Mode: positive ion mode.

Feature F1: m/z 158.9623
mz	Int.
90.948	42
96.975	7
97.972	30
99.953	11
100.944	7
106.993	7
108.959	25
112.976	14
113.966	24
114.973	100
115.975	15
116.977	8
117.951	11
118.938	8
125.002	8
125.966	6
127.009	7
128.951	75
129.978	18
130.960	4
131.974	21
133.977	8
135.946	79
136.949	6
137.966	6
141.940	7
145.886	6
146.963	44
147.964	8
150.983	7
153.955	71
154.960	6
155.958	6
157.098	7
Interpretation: Likely inorganic or metal-containing ion. (p = 0.80). RT = 14.9 min

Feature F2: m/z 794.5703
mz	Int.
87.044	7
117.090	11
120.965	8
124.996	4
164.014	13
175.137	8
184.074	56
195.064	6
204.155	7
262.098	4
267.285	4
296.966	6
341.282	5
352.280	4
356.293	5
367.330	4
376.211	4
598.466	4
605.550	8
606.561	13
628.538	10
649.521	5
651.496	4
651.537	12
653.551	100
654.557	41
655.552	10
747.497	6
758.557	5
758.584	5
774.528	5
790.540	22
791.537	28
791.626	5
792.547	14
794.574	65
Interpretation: The ion is C45H81NO8P+. RT = 12.0 min

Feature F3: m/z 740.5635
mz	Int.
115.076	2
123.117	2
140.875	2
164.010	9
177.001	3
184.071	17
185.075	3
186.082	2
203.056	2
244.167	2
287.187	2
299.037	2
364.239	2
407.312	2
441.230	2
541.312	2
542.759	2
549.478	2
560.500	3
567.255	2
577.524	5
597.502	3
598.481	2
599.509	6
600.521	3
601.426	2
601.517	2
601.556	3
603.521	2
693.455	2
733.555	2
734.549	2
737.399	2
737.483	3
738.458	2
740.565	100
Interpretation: Best ion formula, uncertain: C42H79NO7P+. This scan alone may not settle the call. RT = 11.9 min

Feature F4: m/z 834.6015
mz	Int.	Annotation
117.090	15
175.134	13	C9H19O3+
184.074	100	C5H15NO4P+
185.074	5
186.126	7
215.145	4
233.177	4
244.168	6
268.007	3
291.221	5
302.188	4	C15H29NO3P+
302.204	4
649.514	3
830.553	3
830.598	3
831.551	3
831.588	4
832.496	3
832.590	9
832.667	5
834.600	23	C48H85NO8P+ precursor
Interpretation: Likely the lipid PC 40:6 (C48H84NO8P, [M+H]+). (p = 0.88). RT = 12.2 min

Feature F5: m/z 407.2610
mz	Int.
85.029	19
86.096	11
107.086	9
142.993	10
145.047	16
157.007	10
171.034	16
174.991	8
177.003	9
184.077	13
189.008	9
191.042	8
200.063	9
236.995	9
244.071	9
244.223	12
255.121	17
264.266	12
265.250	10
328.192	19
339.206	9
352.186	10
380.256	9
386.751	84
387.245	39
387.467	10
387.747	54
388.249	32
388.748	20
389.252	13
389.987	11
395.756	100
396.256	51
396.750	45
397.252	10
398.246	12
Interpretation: Fragments with one fitting formula: 107.086 C8H11+, 85.029 C4H5O2+. RT = 12.1 min

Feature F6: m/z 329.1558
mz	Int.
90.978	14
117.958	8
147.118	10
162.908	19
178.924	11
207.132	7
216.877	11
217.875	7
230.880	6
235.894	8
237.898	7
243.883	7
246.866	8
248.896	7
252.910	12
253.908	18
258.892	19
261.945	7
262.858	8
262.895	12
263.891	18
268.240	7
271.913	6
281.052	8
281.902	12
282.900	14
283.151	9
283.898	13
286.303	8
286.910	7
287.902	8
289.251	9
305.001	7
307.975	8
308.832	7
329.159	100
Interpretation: Neutral losses: CH2O2 to 283.151. Fragments with one fitting formula: 147.118 C11H15+. RT = 13.4 min

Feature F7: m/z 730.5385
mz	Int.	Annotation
124.999	3
146.983	4
184.074	100	C5H15NO4P+
185.078	6
339.292	10	C21H39O3+
390.281	3
727.484	6
727.974	3
728.493	3
728.552	5
730.538	33	C40H77NO8P+ precursor
Interpretation: Ion C40H77NO8P+, likely [M+H]+ of C40H76NO8P; structure open. This scan alone may not settle the call. (p = 0.91). RT = 14.6 min

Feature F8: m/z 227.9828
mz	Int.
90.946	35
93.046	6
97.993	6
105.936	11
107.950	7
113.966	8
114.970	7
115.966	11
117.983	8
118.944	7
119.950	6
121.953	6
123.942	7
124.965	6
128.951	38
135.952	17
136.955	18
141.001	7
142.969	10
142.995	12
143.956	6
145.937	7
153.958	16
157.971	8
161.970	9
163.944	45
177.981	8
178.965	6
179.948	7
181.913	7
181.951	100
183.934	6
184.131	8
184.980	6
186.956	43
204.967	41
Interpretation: Likely inorganic or metal-containing ion. (p = 0.80). RT = 15.0 min

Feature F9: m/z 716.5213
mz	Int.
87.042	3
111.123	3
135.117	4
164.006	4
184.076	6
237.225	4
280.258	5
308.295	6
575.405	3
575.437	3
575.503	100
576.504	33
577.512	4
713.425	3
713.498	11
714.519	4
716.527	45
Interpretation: The ion is C39H75NO8P+. RT = 13.8 min

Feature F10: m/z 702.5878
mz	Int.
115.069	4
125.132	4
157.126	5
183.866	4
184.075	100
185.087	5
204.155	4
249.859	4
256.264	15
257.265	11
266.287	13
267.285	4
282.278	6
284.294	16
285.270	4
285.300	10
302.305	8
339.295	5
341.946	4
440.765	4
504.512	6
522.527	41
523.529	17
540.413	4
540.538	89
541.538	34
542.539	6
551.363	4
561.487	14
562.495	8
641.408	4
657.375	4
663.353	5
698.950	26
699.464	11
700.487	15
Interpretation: Neutral losses: C6H10O5 to 540.538, C6H12O6 to 522.527. RT = 12.6 min

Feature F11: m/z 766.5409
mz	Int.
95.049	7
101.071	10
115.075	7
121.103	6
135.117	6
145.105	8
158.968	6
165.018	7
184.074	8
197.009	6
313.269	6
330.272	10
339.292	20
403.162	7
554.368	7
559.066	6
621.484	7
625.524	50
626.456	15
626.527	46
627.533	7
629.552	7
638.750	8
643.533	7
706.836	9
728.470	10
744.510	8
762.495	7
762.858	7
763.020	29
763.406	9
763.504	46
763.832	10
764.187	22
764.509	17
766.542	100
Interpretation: Best ion formula, uncertain: C43H77NO8P+. RT = 14.0 min

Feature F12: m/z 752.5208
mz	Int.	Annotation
109.099	5
119.087	4
121.103	4
135.118	4	C10H15+
146.983	32	C2H5NaO4P+
164.010	6	C2H8NNaO4P+
184.075	29
226.950	10
361.276	14	C23H37O3+
362.283	10
386.270	5
390.275	8	C18H42NNaO4P+
413.208	4	C19H35NaO6P+
414.774	4
484.280	4	C23H44NNaO6P+
547.474	11
548.469	4
549.486	4	C33H66NaO4+
569.368	5
569.452	26
570.456	4
571.462	10
609.519	14
610.531	9
611.507	3
613.549	10
693.445	22
694.452	7
707.443	3
707.504	4	C39H73NaO7P+ (CH3NO lost)
709.381	10
710.373	3
711.371	6
749.546	11
750.547	41
752.522	100	C40H76NNaO8P+ precursor
Interpretation: Best ion formula, uncertain: C40H76NNaO8P+. (p = 0.74). RT = 14.6 min

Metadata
Sample origin: Mus musculus
MS platform: Bruker impact HD (Q-TOF)
Preparation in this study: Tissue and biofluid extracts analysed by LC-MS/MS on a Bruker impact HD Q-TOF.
Run details: material: fetal intestine; treatment: saline (vehicle control); time: embryonic day 17.5
Data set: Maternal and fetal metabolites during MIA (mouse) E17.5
